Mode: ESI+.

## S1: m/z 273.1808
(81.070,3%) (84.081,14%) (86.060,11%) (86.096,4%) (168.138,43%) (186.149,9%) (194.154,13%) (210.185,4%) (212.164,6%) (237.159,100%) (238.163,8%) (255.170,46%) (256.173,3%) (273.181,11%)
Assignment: Likely formula C13H24N2O4 ([M+H]+, ion C13H25N2O4+). This scan alone may not settle the call. It comes off at 219 s.
Fragment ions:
  273.181 precursor
  255.170 C13H23N2O3+ (loss of H2O)
  237.159 C13H21N2O2+ (loss of 2 H2O)
  212.164 C12H22NO2+ (loss of CH3NO2)
  194.154 C12H20NO+ (loss of CH5NO3)
  186.149 C10H20NO2+ (loss of C3H5NO2)
  168.138 C10H18NO+
  86.096 C5H12N+
  86.060 C4H8NO+
  84.081 C5H10N+

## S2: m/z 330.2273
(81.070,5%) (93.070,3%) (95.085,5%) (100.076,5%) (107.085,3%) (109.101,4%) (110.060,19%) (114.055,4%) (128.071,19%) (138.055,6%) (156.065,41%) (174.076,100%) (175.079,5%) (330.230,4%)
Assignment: Ion formula probably C17H32NO5+. The call may need more than this one scan. It comes off at 268 s.
Fragment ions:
  330.230 precursor
  174.076 C7H12NO4+
  156.065 C7H10NO3+
  95.085 C7H11+
  81.070 C6H9+

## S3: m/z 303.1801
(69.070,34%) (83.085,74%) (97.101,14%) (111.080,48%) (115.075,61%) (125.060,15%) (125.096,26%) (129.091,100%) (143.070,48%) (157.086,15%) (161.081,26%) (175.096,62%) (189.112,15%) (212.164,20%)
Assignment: Likely formula C15H26O6 ([M+H]+, ion C15H27O6+). It comes off at 278 s.
Fragment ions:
  189.112 C9H17O4+
  175.096 C8H15O4+
  161.081 C7H13O4+
  157.086 C8H13O3+
  143.070 C7H11O3+
  129.091 C7H13O2+
  125.096 C8H13O+
  125.060 C7H9O2+
  115.075 C6H11O2+
  111.080 C7H11O+
  97.101 C7H13+
  83.085 C6H11+
  69.070 C5H9+

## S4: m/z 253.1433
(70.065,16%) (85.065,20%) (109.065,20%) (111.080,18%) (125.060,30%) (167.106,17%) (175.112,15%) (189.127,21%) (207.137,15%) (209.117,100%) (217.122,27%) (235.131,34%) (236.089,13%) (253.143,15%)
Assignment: Precursor loses 2 H2O to 217.122, CH2O2 to 207.137, CH2O2 + H2O to 189.127. Low-mass fragments fit 125.060 C7H9O2+, 111.080 C7H11O+, 109.065 C7H9O+, 85.065 C5H9O+, 70.065 C4H8N+. Commonly read as 70.065 (proline immonium), though other structures fit. Formula: undetermined. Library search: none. It comes off at 195 s.

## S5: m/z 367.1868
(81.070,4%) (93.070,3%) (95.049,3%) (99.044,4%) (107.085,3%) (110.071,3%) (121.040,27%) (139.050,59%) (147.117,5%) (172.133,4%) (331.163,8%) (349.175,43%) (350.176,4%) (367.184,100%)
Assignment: Ion formula probably C18H27N2O6+. It comes off at 214 s.
Fragment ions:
  367.184 precursor
  349.175 C18H25N2O5+ (loss of H2O)
  172.133 C9H18NO2+
  147.117 C11H15+
  139.050 C6H7N2O2+
  121.040 C6H5N2O+
  107.085 C8H11+
  99.044 C5H7O2+
  95.049 C6H7O+
  93.070 C7H9+
  81.070 C6H9+

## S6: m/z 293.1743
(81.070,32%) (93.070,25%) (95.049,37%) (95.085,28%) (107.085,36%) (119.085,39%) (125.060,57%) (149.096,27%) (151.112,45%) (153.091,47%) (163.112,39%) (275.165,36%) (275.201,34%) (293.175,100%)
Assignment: The ion is C17H25O4+. This scan alone may not settle the call. It comes off at 272 s.
Fragment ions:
  293.175 precursor
  163.112 C11H15O+
  153.091 C9H13O2+
  151.112 C10H15O+
  149.096 C10H13O+
  125.060 C7H9O2+
  119.085 C9H11+
  107.085 C8H11+
  95.085 C7H11+
  95.049 C6H7O+
  93.070 C7H9+
  81.070 C6H9+

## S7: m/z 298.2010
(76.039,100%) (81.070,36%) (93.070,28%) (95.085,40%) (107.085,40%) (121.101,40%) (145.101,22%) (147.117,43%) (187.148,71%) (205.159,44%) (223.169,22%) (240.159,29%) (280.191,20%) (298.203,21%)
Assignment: Tentatively the lipid FA 14:2;O amide of glycine (C16H27NO4, [M+H]+). It comes off at 205 s.
Fragment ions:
  298.203 precursor
  280.191 C16H26NO3+ (loss of H2O)
  240.159 C13H22NO3+ (loss of C3H6O)
  223.169 C14H23O2+ (loss of C2H5NO2)
  205.159 C14H21O+ (loss of C2H7NO3)
  187.148 C14H19+
  147.117 C11H15+
  145.101 C11H13+
  121.101 C9H13+
  107.085 C8H11+
  95.085 C7H11+
  93.070 C7H9+
  81.070 C6H9+
  76.039 C2H6NO2+

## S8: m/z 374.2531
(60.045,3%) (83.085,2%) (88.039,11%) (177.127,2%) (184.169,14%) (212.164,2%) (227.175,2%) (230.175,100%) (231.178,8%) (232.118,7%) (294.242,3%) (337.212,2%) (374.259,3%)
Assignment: Ion formula probably C19H36NO6+. It comes off at 263 s.
Fragment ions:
  232.118 C10H18NO5+
  230.175 C12H24NO3+
  184.169 C11H22NO+
  88.039 C3H6NO2+

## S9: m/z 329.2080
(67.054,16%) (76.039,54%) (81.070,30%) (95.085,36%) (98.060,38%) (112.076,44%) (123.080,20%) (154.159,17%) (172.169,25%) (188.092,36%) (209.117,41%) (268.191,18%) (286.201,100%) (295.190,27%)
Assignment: Low-mass fragments fit 172.169 C10H22NO+, 154.159 C10H20N+, 123.080 C8H11O+, 112.076 C6H10NO+, 98.060 C5H8NO+, 95.085 C7H11+, 81.070 C6H9+, 76.039 C2H6NO2+, 67.054 C5H7+. Formula: undetermined. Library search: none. It comes off at 254 s.

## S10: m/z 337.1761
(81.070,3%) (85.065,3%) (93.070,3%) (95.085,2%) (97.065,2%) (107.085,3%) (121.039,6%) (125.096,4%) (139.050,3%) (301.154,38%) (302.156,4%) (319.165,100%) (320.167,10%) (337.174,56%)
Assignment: Precursor loses H2O to 319.165, 2 H2O to 301.154. Formula candidates: C17H25N2O5+, score 0.83. Top candidate: [M+H]+ of C17H24N2O5. Under C17H25N2O5+: peaks explained: 319.165 C17H23N2O4+, 301.154 C17H21N2O3+, 121.039 C6H5N2O+. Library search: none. It comes off at 210 s.

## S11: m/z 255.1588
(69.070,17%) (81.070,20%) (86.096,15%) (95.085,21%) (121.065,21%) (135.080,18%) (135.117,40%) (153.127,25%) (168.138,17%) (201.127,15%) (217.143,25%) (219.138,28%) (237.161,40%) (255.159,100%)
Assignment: Precursor loses 2 H2O to 219.138, 3 H2O to 201.127. Low-mass fragments fit 153.127 C10H17O+, 135.117 C10H15+, 135.080 C9H11O+, 121.065 C8H9O+, 95.085 C7H11+, 86.096 C5H12N+, 81.070 C6H9+, 69.070 C5H9+. Commonly read as 86.096 (leucine or isoleucine immonium), though other structures fit. Formula: undetermined. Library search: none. It comes off at 247 s.

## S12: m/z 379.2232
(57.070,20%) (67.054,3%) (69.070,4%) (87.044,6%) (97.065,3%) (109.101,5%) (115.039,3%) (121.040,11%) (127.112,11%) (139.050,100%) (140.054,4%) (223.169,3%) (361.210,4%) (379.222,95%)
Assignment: Ion formula probably C20H31N2O5+. This scan alone may not settle the call. It comes off at 271 s.
Fragment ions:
  379.222 precursor
  139.050 C6H7N2O2+
  127.112 C8H15O+
  121.040 C6H5N2O+
  109.101 C8H13+
  87.044 C4H7O2+
  57.070 C4H9+

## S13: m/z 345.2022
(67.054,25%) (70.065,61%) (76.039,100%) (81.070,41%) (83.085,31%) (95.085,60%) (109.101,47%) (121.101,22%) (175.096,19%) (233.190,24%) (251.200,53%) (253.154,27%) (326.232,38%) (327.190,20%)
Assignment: Low-mass fragments fit 121.101 C9H13+, 109.101 C8H13+, 95.085 C7H11+, 83.085 C6H11+, 81.070 C6H9+, 76.039 C2H6NO2+, 70.065 C4H8N+, 67.054 C5H7+. Commonly read as 70.065 (proline immonium), though other structures fit. Formula candidates: C16H29N2O6+, score 0.19. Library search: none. It comes off at 218 s.

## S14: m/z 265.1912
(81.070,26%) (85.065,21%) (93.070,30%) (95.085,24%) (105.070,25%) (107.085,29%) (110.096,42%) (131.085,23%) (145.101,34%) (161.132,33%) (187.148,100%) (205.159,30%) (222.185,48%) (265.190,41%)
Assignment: Precursor loses HNCO to 222.185. Low-mass fragments fit 161.132 C12H17+, 145.101 C11H13+, 131.085 C10H11+, 110.096 C7H12N+, 107.085 C8H11+, 105.070 C8H9+, 95.085 C7H11+, 93.070 C7H9+, 85.065 C5H9O+, 81.070 C6H9+. Formula candidates: C15H25N2O2+, score 0.46. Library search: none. It comes off at 253 s.

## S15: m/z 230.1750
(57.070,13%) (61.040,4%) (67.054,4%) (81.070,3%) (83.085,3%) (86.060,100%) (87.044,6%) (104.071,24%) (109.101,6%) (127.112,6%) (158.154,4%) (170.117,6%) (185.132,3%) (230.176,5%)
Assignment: [M+H]+ of C12H23NO3; a weak lead is Gly-C10:0, CCCCCCCCCC(=O)NCC(=O)O or something close to it. Likely class: Carboxylic acids and derivatives. It comes off at 267 s.
Chance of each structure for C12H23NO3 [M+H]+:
  GABA-C8:0, CCCCCCCC(=O)NCCCC(=O)O 23%
  Gly-C10:0, CCCCCCCCCC(=O)NCC(=O)O 4%
  not listed 73%
Fragment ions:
  230.176 precursor
  170.117 C9H16NO2+ (loss of C3H8O)
  158.154 C9H20NO+ (loss of C3H4O2)
  127.112 C8H15O+
  109.101 C8H13+
  104.071 C4H10NO2+
  87.044 C4H7O2+
  86.060 C4H8NO+
  57.070 C4H9+

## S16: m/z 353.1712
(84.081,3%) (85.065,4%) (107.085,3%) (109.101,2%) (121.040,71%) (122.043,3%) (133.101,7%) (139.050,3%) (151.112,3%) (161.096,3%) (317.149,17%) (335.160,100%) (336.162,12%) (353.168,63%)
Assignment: Formula candidates: C17H25N2O6+, score 0.74. Top candidate: [M+H]+ of C17H24N2O6. Under C17H25N2O6+: assigned ions: 335.160 C17H23N2O5+, 317.149 C17H21N2O4+, 133.101 C10H13+, 121.040 C6H5N2O+, 85.065 C5H9O+. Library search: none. It comes off at 203 s.

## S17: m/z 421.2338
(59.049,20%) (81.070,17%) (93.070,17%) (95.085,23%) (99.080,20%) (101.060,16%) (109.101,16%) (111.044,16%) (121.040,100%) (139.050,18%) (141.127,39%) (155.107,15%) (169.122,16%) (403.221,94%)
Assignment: Low-mass fragments fit 169.122 C10H17O2+, 155.107 C9H15O2+, 141.127 C9H17O+, 139.050 C6H7N2O2+, 111.044 C6H7O2+, 109.101 C8H13+, 101.060 C5H9O2+, 99.080 C6H11O+, 95.085 C7H11+, 93.070 C7H9+, 81.070 C6H9+, 59.049 C3H7O+. Formula: undetermined. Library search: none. It comes off at 265 s.

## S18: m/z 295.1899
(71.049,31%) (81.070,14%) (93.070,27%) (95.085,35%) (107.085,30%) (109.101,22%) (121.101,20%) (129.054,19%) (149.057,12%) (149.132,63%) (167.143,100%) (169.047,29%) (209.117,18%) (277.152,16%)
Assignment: Likely formula C17H26O4 ([M+H]+, ion C17H27O4+). It comes off at 228 s.
Fragment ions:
  209.117 C12H17O3+ (loss of C5H10O)
  167.143 C11H19O+
  149.132 C11H17+
  129.054 C6H9O3+
  121.101 C9H13+
  109.101 C8H13+
  107.085 C8H11+
  95.085 C7H11+
  93.070 C7H9+
  81.070 C6H9+
  71.049 C4H7O+

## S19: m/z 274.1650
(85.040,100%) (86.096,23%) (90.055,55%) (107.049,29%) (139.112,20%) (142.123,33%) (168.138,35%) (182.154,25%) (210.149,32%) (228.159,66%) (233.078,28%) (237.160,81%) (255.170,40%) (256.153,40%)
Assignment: Ion formula probably C13H24NO5+. It comes off at 217 s.
Fragment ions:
  228.159 C12H22NO3+ (loss of CH2O2)
  210.149 C12H20NO2+ (loss of CH2O2 + H2O)
  182.154 C11H20NO+ (loss of C2H4O4)
  168.138 C10H18NO+
  142.123 C8H16NO+
  139.112 C9H15O+
  107.049 C7H7O+
  90.055 C3H8NO2+
  86.096 C5H12N+

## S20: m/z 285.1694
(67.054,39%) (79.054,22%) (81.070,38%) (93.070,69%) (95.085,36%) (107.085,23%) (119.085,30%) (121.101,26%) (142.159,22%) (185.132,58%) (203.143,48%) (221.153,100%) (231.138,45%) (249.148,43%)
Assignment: Likely formula C15H24O5 ([M+H]+, ion C15H25O5+). It comes off at 270 s.
Fragment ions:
  249.148 C15H21O3+ (loss of 2 H2O)
  231.138 C15H19O2+ (loss of 3 H2O)
  221.153 C14H21O2+ (loss of CH2O2 + H2O)
  203.143 C14H19O+ (loss of CH6O4)
  185.132 C14H17+
  121.101 C9H13+
  119.085 C9H11+
  107.085 C8H11+
  95.085 C7H11+
  93.070 C7H9+
  81.070 C6H9+
  79.054 C6H7+
  67.054 C5H7+

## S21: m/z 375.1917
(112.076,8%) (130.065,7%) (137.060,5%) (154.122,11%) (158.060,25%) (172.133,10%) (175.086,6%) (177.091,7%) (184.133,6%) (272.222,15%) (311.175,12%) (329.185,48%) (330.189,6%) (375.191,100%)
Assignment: Likely formula C20H26N2O5 ([M+H]+, ion C20H27N2O5+). It comes off at 197 s.
Fragment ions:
  375.191 precursor
  329.185 C19H25N2O3+ (loss of CH2O2)
  311.175 C19H23N2O2+ (loss of CH2O2 + H2O)
  184.133 C10H18NO2+
  177.091 C11H13O2+
  175.086 C10H11N2O+
  172.133 C9H18NO2+
  158.060 C10H8NO+
  154.122 C9H16NO+
  137.060 C8H9O2+
  130.065 C9H8N+
  112.076 C6H10NO+

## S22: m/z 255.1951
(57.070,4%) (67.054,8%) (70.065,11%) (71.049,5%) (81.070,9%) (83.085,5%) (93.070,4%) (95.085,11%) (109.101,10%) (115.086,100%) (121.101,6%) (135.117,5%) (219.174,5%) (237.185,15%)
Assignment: Precursor loses H2O to 237.185. Low-mass fragments fit 135.117 C10H15+, 121.101 C9H13+, 109.101 C8H13+, 95.085 C7H11+, 83.085 C6H11+, 81.070 C6H9+, 71.049 C4H7O+, 67.054 C5H7+. Formula: undetermined. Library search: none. It comes off at 285 s.

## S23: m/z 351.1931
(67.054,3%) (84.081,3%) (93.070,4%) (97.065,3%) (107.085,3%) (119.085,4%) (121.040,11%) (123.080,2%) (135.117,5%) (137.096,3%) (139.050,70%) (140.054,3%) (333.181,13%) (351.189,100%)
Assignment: Low-mass fragments fit 139.050 C6H7N2O2+, 135.117 C10H15+, 119.085 C9H11+, 93.070 C7H9+. Formula: undetermined. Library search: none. It comes off at 201 s.

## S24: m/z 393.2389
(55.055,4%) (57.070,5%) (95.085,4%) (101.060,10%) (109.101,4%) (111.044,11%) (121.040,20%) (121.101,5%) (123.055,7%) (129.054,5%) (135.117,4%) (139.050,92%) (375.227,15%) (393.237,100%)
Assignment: Precursor loses H2O to 375.227. Formula candidates: C21H33N2O5+, score 0.82. Top candidate: [M+H]+ of C21H32N2O5. Under C21H33N2O5+: assigned ions: 375.227 C21H31N2O4+, 139.050 C6H7N2O2+, 135.117 C10H15+, 129.054 C6H9O3+, 123.055 C6H7N2O+, 121.101 C9H13+, 121.040 C6H5N2O+, 111.044 C6H7O2+, 109.101 C8H13+, 101.060 C5H9O2+, 95.085 C7H11+, 57.070 C4H9+, 55.055 C4H7+. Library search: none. It comes off at 279 s.

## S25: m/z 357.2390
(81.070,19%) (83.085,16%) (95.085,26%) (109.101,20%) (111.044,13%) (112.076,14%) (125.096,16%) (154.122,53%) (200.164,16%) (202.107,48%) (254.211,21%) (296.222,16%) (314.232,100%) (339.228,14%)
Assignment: Ion formula probably C18H33N2O5+. This scan alone may not settle the call. It comes off at 276 s.
Fragment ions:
  339.228 C18H31N2O4+ (loss of H2O)
  314.232 C17H32NO4+ (loss of HNCO)
  296.222 C17H30NO3+ (loss of CH3NO2)
  254.211 C15H28NO2+
  202.107 C9H16NO4+
  200.164 C11H22NO2+
  154.122 C9H16NO+
  125.096 C8H13O+
  112.076 C6H10NO+
  111.044 C6H7O2+
  109.101 C8H13+
  95.085 C7H11+
  83.085 C6H11+
  81.070 C6H9+

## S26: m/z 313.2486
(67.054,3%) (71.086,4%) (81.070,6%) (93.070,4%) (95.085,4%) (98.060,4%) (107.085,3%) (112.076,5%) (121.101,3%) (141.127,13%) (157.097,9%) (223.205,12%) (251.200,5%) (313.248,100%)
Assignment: Formula candidates: C17H33N2O3+, score 0.69. Top candidate: [M+H]+ of C17H32N2O3. Under C17H33N2O3+: fragment formulas: 251.200 C16H27O2+, 223.205 C15H27O+, 157.097 C7H13N2O2+, 141.127 C9H17O+, 121.101 C9H13+, 112.076 C6H10NO+, 107.085 C8H11+, 98.060 C5H8NO+, 95.085 C7H11+, 93.070 C7H9+, 81.070 C6H9+, 71.086 C5H11+, 67.054 C5H7+. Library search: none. It comes off at 273 s.

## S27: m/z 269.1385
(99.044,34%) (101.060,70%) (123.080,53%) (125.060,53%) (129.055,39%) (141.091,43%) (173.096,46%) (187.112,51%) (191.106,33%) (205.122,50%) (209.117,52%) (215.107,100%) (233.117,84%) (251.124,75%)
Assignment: Precursor loses 2 H2O to 233.117, 3 H2O to 215.107, C2H4O2 to 209.117, C6H10O4 to 123.080. Low-mass fragments fit 141.091 C8H13O2+, 129.055 C6H9O3+, 125.060 C7H9O2+, 123.080 C8H11O+, 101.060 C5H9O2+, 99.044 C5H7O2+. Formula: undetermined. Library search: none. It comes off at 195 s.

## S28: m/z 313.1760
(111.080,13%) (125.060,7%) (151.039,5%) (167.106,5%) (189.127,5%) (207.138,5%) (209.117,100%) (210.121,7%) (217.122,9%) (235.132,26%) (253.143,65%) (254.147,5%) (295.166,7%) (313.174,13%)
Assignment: Ion formula probably C15H25N2O5+. This ion alone may not settle the call. It comes off at 198 s.
Fragment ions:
  313.174 precursor
  295.166 C15H23N2O4+ (loss of H2O)
  253.143 C14H21O4+ (loss of CH4N2O)
  235.132 C14H19O3+ (loss of CH6N2O2)
  217.122 C14H17O2+ (loss of CH8N2O3)
  209.117 C12H17O3+
  207.138 C13H19O2+
  189.127 C13H17O+
  167.106 C10H15O2+
  151.039 C8H7O3+
  125.060 C7H9O2+
  111.080 C7H11O+

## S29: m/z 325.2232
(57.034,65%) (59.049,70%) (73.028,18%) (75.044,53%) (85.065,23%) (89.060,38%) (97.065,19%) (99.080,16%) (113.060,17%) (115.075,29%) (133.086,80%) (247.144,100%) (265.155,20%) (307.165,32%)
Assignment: Low-mass fragments fit 133.086 C6H13O3+, 115.075 C6H11O2+, 113.060 C6H9O2+, 99.080 C6H11O+, 97.065 C6H9O+, 89.060 C4H9O2+, 85.065 C5H9O+, 75.044 C3H7O2+, 73.028 C3H5O2+, 59.049 C3H7O+, 57.034 C3H5O+. Commonly read as 133.086 (polyethylene glycol unit), 89.060 (polyethylene glycol unit), though other structures fit. Formula: undetermined. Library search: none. It comes off at 195 s.

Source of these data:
Source given for the study: built environment
Instrument: Q Exactive
Preparation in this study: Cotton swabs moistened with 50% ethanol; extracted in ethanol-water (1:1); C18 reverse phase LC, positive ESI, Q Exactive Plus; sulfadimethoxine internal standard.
Setting: research building
Extract: 50% ethanol
Surface location: door_handle_lab
Material: metal surface swab
Method: C18 positive ESI Q Exactive Plus
Title: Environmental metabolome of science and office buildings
